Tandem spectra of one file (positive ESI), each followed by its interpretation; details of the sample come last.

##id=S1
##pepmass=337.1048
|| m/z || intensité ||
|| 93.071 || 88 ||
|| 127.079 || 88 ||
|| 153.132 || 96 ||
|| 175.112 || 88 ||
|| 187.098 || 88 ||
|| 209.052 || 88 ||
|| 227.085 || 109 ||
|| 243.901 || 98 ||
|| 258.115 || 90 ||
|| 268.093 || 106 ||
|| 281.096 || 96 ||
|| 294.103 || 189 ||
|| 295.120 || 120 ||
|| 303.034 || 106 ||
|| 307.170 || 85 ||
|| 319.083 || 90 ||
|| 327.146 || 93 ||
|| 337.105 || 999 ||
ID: Ion formula probably C20H17O5+. A better scan would help confirm this. Retention time: 3.4 min.

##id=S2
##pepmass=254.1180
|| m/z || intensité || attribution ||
|| 95.051 || 37 || C6H7O+ (C10H9NO lost) ||
|| 105.034 || 890 || C7H5O+ (C9H11NO lost) ||
|| 106.035 || 46 ||  ||
|| 254.118 || 999 || C16H16NO2+ (precursor) ||
ID: Ion formula probably C16H16NO2+. A better scan would help confirm this. Estimated probability 0.87. Retention time: 3.4 min.

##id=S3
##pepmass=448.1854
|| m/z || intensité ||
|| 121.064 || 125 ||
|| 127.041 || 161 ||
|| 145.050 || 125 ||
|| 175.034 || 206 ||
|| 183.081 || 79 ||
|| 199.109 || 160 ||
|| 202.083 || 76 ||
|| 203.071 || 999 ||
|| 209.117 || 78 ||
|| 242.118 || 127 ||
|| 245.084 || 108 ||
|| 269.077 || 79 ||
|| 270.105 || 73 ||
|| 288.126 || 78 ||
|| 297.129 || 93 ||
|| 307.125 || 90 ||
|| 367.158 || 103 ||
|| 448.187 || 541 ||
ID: Formula candidates: C25H26N3O5+ (score 0.14, explains 96%). Retention time: 3.5 min.

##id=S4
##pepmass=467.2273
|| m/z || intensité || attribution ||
|| 105.019 || 77 || C3H5O4+ ||
|| 127.041 || 172 ||  ||
|| 133.105 || 80 ||  ||
|| 145.050 || 172 || C6H9O4+ ||
|| 147.116 || 127 || C11H15+ ||
|| 159.117 || 81 || C12H15+ ||
|| 175.038 || 92 || C10H7O3+ ||
|| 187.040 || 174 || C11H7O3+ ||
|| 201.164 || 178 || C15H21+ ||
|| 203.071 || 999 || C12H11O3+ ||
|| 203.181 || 442 || C15H23+ ||
|| 204.077 || 128 ||  ||
|| 231.050 || 147 || C9H11O7+ ||
|| 245.082 || 520 || C14H13O4+ ||
|| 249.063 || 75 || C9H13O8+ ||
|| 409.190 || 233 || C21H29O8+ (C3H6O lost) ||
|| 453.080 || 175 ||  ||
|| 467.225 || 79 || C24H35O9+ (precursor) ||
ID: Ion formula probably C24H35O9+. A better scan would help confirm this. Estimated probability 0.77. Retention time: 3.5 min.

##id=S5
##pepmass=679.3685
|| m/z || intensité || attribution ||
|| 145.050 || 133 || C6H9O4+ ||
|| 179.076 || 144 ||  ||
|| 185.129 || 159 ||  ||
|| 191.110 || 148 ||  ||
|| 207.066 || 246 || C11H11O4+ ||
|| 315.224 || 153 ||  ||
|| 427.243 || 129 ||  ||
|| 463.286 || 294 ||  ||
|| 464.286 || 236 ||  ||
|| 481.297 || 999 ||  ||
|| 482.297 || 155 ||  ||
|| 497.295 || 133 || C23H45O11+ (C13H10O lost) ||
|| 499.305 || 366 || C30H43O6+ (C6H12O6 lost) ||
|| 500.306 || 131 ||  ||
|| 601.296 || 150 || C33H45O10+ (C3H10O2 lost) ||
|| 644.359 || 144 ||  ||
|| 661.364 || 281 || C36H53O11+ (H2O lost) ||
|| 679.362 || 310 || C36H55O12+ (precursor) ||
ID: Ion formula probably C36H55O12+. Another ion of the same compound would help confirm this. Estimated probability 0.75. Retention time: 3.5 min.

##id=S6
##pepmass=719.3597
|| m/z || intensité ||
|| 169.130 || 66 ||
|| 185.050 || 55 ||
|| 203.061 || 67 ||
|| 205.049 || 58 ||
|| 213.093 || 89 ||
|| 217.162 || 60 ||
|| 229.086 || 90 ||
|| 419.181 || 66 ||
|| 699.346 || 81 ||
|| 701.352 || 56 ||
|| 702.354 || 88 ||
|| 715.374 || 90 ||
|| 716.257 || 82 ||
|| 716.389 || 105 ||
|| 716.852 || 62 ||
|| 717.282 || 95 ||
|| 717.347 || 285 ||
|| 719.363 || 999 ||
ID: The ion is C36H56NaO13+. A better scan would help confirm this. Retention time: 3.5 min.

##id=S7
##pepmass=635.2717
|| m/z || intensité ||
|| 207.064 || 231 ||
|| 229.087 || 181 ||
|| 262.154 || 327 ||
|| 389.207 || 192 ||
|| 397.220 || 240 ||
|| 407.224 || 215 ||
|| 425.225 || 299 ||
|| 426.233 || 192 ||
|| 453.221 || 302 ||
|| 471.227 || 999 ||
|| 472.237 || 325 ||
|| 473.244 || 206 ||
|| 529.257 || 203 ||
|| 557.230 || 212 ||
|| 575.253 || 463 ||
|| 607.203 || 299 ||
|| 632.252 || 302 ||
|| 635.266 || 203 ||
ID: Losses from the precursor: C2H4O2 to 575.253. Retention time: 3.5 min.

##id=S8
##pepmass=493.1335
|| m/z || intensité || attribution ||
|| 175.039 || 51 || C10H7O3+ ||
|| 191.034 || 62 || C10H7O4+ ||
|| 242.082 || 52 ||  ||
|| 245.081 || 999 || C14H13O4+ ||
|| 246.084 || 138 ||  ||
|| 493.136 || 101 || C23H25O12+ (precursor) ||
ID: Ion formula probably C23H25O12+. Estimated probability 0.69. Retention time: 3.6 min.

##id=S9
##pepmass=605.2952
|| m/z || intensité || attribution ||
|| 189.128 || 44 || C13H17O+ ||
|| 213.125 || 42 ||  ||
|| 323.202 || 173 || C22H27O2+ ||
|| 337.213 || 81 ||  ||
|| 339.195 || 49 || C22H27O3+ ||
|| 365.208 || 48 || C24H29O3+ ||
|| 383.221 || 200 || C24H31O4+ ||
|| 443.244 || 999 || C26H35O6+ (C6H10O5 lost) ||
|| 444.244 || 238 ||  ||
|| 605.296 || 176 || C32H45O11+ (precursor) ||
ID: C32H45O11+; most likely C32H44O11 as [M+H]+. No structure assigned. Estimated probability 0.71. Retention time: 3.6 min.
Ranked candidates for C32H44O11 [M+H]+: CC(=O)OC1C(c2ccc(=O)oc2)C2(C)CCC3C(CCC4CC(OC5OC(CO)C(O)C(O)C5O)CCC43C)C23OC13: 0.23 | CC(=O)OC1CC2(O)C3CCC4=CC(OC5OC(CO)C(O)C(O)C5O)CCC4(C)C3CCC2(C)C1c1ccc(=O)oc1: 0.07 | none of these: 0.70

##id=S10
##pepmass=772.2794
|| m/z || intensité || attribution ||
|| 105.034 || 137 || C7H5O+ ||
|| 175.039 || 96 || C10H7O3+ ||
|| 207.066 || 350 || C11H11O4+ ||
|| 208.067 || 50 ||  ||
|| 224.107 || 999 || C15H14NO+ ||
|| 225.111 || 105 ||  ||
|| 242.117 || 694 || C15H16NO2+ ||
|| 243.121 || 108 ||  ||
|| 369.115 || 74 ||  ||
ID: Ion formula probably C38H46NO16+. Estimated probability 0.61. Retention time: 3.6 min.

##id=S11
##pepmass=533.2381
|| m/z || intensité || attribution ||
|| 127.039 || 58 || C6H7O3+ ||
|| 131.084 || 52 ||  ||
|| 143.086 || 51 || C11H11+ ||
|| 184.041 || 50 ||  ||
|| 229.084 || 56 || C14H13O3+ ||
|| 273.064 || 440 ||  ||
|| 274.068 || 80 ||  ||
|| 283.154 || 62 || C15H23O5+ ||
|| 288.087 || 999 ||  ||
|| 289.091 || 178 ||  ||
|| 369.230 || 59 || C20H33O6+ (C8H4O4 lost) ||
|| 374.168 || 66 ||  ||
|| 375.151 || 54 ||  ||
|| 376.662 || 51 ||  ||
|| 411.210 || 51 ||  ||
|| 515.232 || 80 || C28H35O9+ (H2O lost) ||
|| 531.212 || 62 ||  ||
|| 533.232 || 113 ||  ||
ID: Ion formula probably C28H37O10+. A better scan would help confirm this. Estimated probability 0.79. Retention time: 3.6 min.
Ranked candidates for C28H36O10 [M+H]+: Nomilinic acid, CC(=O)OC(CC(=O)O)C1(C)C(C(C)(C)O)CC(=O)C2(C)C1CCC1(C)C(c3ccoc3)OC(=O)C3OC312: 0.31 | CC(=O)OC1CC(=O)OC(C)(C)C2CC(=O)C3(C)C(CCC(C)(C(O)c4ccoc4)C34OC4C(=O)O)C12C: 0.03 | none of these: 0.66

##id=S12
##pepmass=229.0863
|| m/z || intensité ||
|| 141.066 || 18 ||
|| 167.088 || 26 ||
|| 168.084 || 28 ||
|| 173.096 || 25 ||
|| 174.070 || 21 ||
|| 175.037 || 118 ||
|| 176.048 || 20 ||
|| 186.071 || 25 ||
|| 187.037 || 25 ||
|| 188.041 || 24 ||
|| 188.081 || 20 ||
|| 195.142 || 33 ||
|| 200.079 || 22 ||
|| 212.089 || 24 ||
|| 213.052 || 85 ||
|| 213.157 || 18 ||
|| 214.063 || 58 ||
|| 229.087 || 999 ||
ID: Ion formula probably C14H13O3+. Retention time: 3.6 min.

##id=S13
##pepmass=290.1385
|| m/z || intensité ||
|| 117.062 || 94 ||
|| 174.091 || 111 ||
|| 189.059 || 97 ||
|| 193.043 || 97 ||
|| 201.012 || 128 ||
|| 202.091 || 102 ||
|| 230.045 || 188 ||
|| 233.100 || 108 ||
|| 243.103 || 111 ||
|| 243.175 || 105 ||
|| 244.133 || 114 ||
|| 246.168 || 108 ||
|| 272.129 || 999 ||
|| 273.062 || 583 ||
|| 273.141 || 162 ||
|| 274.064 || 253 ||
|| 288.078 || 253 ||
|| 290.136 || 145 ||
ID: Ion formula probably C16H20NO4+. Much of the strong signal is not assigned to this ion. Retention time: 3.6 min.

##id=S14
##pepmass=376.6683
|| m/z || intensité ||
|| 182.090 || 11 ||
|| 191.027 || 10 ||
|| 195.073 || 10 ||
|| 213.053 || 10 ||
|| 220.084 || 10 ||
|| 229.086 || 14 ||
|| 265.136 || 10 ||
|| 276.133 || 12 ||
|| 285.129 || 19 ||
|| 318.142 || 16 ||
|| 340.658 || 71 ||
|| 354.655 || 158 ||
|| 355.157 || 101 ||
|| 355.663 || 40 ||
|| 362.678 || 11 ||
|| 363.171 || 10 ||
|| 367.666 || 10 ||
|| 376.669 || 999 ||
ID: Reads as inorganic or metal-containing ion. A better scan would help confirm this. Estimated probability 0.78. Retention time: 3.6 min.

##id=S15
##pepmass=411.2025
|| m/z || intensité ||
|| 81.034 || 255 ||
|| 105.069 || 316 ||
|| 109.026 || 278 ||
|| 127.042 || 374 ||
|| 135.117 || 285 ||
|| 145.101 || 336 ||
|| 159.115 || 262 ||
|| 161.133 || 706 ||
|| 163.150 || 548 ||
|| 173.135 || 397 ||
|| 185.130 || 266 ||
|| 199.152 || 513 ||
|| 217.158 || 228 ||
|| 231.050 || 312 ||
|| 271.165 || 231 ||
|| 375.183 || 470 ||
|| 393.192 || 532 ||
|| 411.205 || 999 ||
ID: Losses from the precursor: H2O to 393.192, 2 H2O to 375.183. Fragments with one fitting formula: 163.150 C12H19+, 161.133 C12H17+. Retention time: 3.6 min.

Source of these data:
Species: Citrus sinensis
Mass spectrometer: maXis 4G
Preparation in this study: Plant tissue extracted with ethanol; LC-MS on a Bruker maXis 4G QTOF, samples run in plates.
Genotype: rootstock: Swingle
Material: Leaf
Strain: Valencia
Hlb disease rating: 3
Data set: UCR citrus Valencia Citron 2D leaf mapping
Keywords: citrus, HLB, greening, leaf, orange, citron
